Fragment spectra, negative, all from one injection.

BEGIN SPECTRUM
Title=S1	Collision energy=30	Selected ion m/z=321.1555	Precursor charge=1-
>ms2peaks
56.0485 (348)
59.0139 (999) C2H3O2-
97.0655 (312) C6H9O-
150.8201 (323)
172.0444 (366)
END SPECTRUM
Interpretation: Ion formula probably C14H25O8-. A better scan would help confirm this. Elutes at 4.2 min.

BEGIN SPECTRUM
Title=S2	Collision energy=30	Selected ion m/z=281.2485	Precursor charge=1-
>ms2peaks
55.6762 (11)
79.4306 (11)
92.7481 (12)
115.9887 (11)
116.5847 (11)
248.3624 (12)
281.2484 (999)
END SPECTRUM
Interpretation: Ion formula probably C18H33O2-. Another ion of the same compound would help confirm this. Elutes at 4.2 min.

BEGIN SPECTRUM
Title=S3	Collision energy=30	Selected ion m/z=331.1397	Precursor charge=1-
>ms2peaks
59.0138 (999) C2H3O2-
73.1288 (86)
82.4538 (82)
104.2419 (89)
119.6627 (94)
271.1196 (201) C13H19O6- loss of C2H4O2
END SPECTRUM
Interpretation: Composition C15H23O8-; not identified further. Elutes at 4.2 min.

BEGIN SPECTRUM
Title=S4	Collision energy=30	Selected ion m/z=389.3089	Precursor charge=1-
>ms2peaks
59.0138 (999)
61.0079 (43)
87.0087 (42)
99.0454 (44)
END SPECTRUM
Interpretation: Tentative formulas, best first: C22H45O3S- 0.34. The spectrum may be mixed. Elutes at 4.2 min.

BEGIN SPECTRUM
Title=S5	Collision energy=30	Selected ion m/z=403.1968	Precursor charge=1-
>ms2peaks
59.0138 (999) C2H3O2-
59.3595 (181)
70.6721 (181)
94.2300 (175)
107.9788 (194)
113.0605 (336) C6H9O2-
135.2018 (183)
END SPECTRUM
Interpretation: Ion formula probably C19H31O9-. The spectrum may be mixed. Elutes at 4.2 min.

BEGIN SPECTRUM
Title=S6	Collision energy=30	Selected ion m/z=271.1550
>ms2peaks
59.0138 (910) C2H3O2-
87.0088 (999) C3H3O3-
108.1095 (590)
139.0773 (734) C8H11O2-
178.8081 (583)
183.1034 (747) C10H15O3- loss of C4H8O2
213.1502 (604) C12H21O3- loss of C2H2O2
232.8224 (684)
END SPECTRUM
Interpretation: Ion formula probably C14H23O5-. The spectrum may be mixed. Elutes at 4.2 min.

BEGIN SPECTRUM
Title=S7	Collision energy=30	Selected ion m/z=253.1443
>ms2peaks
50.6718 (147)
94.7762 (187)
202.3783 (148)
209.1541 (999) C13H21O2- loss of CO2
END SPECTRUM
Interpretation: Likely formula C14H22O4 ([M-H]-, ion C14H21O4-). A better scan would help confirm this. The spectrum may be mixed. Elutes at 4.2 min.
Candidates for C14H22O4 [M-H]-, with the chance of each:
C=C1C(=O)OC(CCCCCCCC)C1C(=O)O: 23%
4-methyl-2-octyl-5-oxo-2H-furan-3-carboxylic acid, CCCCCCCCC1OC(=O)C(C)=C1C(=O)O: 4%
something else: 73%

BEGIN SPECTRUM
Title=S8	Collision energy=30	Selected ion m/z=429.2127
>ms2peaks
59.0138 (999) C2H3O2-
59.9987 (190)
87.0087 (289) C3H3O3-
149.8627 (199)
201.0013 (243)
215.0109 (194)
232.8935 (211)
END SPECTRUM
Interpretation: Ion formula probably C21H33O9-. A better scan would help confirm this. The spectrum may be mixed. Elutes at 4.2 min.

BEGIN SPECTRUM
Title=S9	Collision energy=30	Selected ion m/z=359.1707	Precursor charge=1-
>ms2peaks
59.0137 (999) C2H3O2-
81.6781 (130)
266.0441 (136)
315.3999 (148)
359.1700 (142) precursor
END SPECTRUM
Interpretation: Composition C17H27O8-; not identified further. A better scan would help confirm this. Elutes at 4.2 min.

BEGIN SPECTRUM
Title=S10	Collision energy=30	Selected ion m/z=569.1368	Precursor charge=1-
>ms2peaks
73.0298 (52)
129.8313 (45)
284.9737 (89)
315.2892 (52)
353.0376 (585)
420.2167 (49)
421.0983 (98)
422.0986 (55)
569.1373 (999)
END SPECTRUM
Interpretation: Tentative formulas, best first: C22H25N4O14- 0.09. Elutes at 4.2 min.

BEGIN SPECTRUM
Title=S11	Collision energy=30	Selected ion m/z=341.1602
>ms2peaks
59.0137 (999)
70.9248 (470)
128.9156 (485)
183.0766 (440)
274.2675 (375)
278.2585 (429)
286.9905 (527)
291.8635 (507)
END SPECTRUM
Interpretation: Ion formula probably C17H25O7-. A better scan would help confirm this. The spectrum may be mixed. Elutes at 4.2 min.

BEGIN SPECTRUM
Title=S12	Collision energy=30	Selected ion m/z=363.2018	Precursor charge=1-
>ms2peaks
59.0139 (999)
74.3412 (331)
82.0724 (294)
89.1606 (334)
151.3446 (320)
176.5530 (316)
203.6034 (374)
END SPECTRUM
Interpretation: Composition C17H31O8-; not identified further. A better scan would help confirm this. Some main peaks are unassigned, so the spectrum may be mixed. Elutes at 4.2 min.

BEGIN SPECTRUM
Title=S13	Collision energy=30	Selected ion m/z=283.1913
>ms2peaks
59.0135 (285) C2H3O2-
83.0498 (425) C5H7O-
99.0445 (246) C5H7O2-
201.0270 (380)
239.2017 (295) C15H27O2- loss of CO2
265.1823 (236)
283.1923 (999) precursor
END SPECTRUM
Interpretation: Composition C16H27O4-; not identified further. A better scan would help confirm this. The spectrum may be mixed. Elutes at 4.2 min.

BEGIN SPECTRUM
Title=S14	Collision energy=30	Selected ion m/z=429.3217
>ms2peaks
59.0139 (999) C2H3O2-
63.8743 (166)
77.6474 (177)
125.3246 (168)
140.7327 (151)
143.0717 (221) C7H11O3-
227.7896 (164)
END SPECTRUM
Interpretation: Ion formula probably C24H45O6-. The spectrum may be mixed. Elutes at 4.2 min.

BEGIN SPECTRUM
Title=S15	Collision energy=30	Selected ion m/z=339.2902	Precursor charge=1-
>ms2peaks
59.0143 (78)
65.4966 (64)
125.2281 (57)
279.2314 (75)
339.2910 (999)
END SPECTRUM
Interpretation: Composition C21H39O3-; not identified further. A better scan would help confirm this. Elutes at 4.2 min.

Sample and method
Source: Caenorhabditis elegans
Instrument: Thermo Orbitrap ID-X Tribrid
Method: negative mode lipidomics, C18
Medium: NGM plates with OP50, 51 mM NaCl
Material: whole worms (day 1 adults)
Time: day 1 adult
Genotype: osm-8(dr170) mutant
Sample metadata: sample source: C.Elegans tissue
Data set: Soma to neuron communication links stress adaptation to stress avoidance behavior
